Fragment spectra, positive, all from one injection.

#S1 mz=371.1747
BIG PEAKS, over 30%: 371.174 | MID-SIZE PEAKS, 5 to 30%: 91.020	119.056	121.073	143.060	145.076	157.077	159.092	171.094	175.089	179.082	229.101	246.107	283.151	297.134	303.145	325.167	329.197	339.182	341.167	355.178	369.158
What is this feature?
No confident formula. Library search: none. Observed at 209 s.

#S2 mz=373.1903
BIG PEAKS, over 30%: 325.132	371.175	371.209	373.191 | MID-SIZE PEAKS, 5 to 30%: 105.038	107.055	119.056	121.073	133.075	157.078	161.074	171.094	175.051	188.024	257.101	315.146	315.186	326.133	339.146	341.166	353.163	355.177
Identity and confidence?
No confident formula. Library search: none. Observed at 227 s.

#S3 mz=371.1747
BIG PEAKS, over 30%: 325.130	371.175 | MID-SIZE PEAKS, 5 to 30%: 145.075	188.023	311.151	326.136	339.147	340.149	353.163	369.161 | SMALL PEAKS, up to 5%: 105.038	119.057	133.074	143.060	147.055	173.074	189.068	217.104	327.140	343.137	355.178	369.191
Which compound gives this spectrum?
Mass differences fit H2O to 353.163, CH4O to 339.147. No confident formula. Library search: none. Observed at 228 s.

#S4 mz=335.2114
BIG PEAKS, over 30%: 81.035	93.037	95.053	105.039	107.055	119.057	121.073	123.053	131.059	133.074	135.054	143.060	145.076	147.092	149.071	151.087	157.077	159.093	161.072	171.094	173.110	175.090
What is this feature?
Low-mass fragments fit 151.087 C8H11N2O+. No confident formula. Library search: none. Observed at 216 s.

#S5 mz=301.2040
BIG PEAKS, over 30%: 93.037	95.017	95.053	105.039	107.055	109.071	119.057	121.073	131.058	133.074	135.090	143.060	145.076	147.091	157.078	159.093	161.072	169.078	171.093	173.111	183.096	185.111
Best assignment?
No confident formula. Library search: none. Observed at 220 s.

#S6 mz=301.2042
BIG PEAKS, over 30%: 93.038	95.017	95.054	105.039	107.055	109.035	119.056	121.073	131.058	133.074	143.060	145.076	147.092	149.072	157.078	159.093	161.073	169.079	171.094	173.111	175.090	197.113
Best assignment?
No confident formula. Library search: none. Observed at 226 s.

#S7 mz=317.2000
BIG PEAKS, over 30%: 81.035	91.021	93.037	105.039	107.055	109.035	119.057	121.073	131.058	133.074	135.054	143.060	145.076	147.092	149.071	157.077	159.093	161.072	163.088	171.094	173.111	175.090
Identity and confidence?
No confident formula. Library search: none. Observed at 230 s.

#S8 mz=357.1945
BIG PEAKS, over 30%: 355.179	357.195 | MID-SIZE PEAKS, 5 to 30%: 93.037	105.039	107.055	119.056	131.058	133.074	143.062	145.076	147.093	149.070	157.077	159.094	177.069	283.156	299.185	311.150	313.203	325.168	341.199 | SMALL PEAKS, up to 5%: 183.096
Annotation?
Mass differences fit CH4O to 325.168. No confident formula. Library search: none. Observed at 226 s.

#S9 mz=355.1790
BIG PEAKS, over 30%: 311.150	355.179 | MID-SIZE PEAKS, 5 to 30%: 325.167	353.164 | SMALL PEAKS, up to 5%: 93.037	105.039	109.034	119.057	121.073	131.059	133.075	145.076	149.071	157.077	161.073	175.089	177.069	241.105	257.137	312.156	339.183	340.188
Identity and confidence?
Mass differences fit CH2O to 325.167. No confident formula. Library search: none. Observed at 223 s.

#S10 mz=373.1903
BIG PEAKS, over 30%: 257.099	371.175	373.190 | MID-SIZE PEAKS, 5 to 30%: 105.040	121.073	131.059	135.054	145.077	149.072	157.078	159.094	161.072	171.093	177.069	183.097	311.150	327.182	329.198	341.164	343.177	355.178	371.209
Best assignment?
Mass differences fit H2O to 355.178, CH4O to 341.164. No confident formula. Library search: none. Observed at 222 s.

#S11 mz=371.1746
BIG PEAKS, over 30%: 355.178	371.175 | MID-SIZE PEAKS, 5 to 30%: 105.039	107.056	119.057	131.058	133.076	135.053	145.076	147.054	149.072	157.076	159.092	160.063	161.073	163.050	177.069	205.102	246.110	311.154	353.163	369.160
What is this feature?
Mass differences fit H2O to 353.163, C2H4O2 to 311.154. No confident formula. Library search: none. Observed at 211 s.

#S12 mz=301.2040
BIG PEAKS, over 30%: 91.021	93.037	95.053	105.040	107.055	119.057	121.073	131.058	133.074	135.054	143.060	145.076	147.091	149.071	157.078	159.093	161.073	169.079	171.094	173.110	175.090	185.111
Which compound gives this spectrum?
No confident formula. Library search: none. Observed at 229 s.

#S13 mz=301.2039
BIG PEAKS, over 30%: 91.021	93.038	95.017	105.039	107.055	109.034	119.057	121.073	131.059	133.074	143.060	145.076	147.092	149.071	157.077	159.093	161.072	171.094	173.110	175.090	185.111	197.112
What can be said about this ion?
No confident formula. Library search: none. Observed at 217 s.

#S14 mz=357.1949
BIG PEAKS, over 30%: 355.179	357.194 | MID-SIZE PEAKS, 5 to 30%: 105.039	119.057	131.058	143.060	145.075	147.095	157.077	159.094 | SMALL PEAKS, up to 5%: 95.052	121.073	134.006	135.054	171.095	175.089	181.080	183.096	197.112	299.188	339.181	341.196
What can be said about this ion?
No confident formula. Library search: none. Observed at 229 s.

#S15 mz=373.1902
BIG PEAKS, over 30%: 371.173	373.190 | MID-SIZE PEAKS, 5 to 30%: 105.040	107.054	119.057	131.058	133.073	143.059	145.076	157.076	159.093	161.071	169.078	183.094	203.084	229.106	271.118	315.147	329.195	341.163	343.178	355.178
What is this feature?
Mass differences fit H2O to 355.178, CH2O to 343.178, CH4O to 341.163. No confident formula. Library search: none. Observed at 212 s.

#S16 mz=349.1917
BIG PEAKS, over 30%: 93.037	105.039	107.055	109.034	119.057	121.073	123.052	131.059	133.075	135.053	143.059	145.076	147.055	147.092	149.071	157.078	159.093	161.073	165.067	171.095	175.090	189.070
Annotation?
No confident formula. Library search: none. Observed at 204 s.

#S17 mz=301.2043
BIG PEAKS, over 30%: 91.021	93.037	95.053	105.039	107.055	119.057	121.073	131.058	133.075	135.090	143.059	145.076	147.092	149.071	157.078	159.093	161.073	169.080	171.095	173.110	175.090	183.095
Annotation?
No confident formula. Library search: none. Observed at 218 s.

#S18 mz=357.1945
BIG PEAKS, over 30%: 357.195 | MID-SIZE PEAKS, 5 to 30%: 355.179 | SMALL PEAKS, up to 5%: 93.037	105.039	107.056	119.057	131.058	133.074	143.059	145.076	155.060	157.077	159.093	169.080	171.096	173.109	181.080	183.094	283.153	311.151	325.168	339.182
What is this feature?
Mass differences fit H2O to 339.182, CH4O to 325.168, C2H6O to 311.151. Candidate ion formulas, none certain: C17H30N2O4P+, score 0.52. Top candidate: [M+H]+ of C17H29N2O4P. Under C17H30N2O4P+: fragment formulas: 339.182 C17H28N2O3P+, 325.168 C16H26N2O3P+, 311.151 C15H24N2O3P+, 155.060 C10H7N2+. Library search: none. Observed at 212 s.

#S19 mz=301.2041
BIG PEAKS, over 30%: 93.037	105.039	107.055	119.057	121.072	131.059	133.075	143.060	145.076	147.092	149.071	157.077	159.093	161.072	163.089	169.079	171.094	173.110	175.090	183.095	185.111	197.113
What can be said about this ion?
No confident formula. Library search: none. Observed at 214 s.

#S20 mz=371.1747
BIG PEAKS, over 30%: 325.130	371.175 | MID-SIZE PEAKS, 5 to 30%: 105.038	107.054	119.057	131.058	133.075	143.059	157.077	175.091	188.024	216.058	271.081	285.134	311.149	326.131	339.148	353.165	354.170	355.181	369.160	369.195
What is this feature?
Mass differences fit CH4O to 339.148. No confident formula. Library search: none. Observed at 229 s.

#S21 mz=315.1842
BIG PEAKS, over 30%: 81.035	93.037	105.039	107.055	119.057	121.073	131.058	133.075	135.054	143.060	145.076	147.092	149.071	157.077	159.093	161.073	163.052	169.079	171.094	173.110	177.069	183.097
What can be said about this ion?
No confident formula. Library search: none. Observed at 226 s.

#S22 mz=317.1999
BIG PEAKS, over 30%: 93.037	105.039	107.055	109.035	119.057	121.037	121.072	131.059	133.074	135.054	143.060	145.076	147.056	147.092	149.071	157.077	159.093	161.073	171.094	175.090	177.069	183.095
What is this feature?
No confident formula. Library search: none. Observed at 218 s.

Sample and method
Species: Sarcophyton glaucum
Instrument: maXis
Run details: material: soft coral tissue, dried; extract: dichloromethane-methanol (1:1); method: C18 reverse phase, ESI positive, maXis; genotype: clade D; latitude and longitude as deposited: 7.27 N, 134.53 E
Dataset: Sarcophyton coral samples from Palau
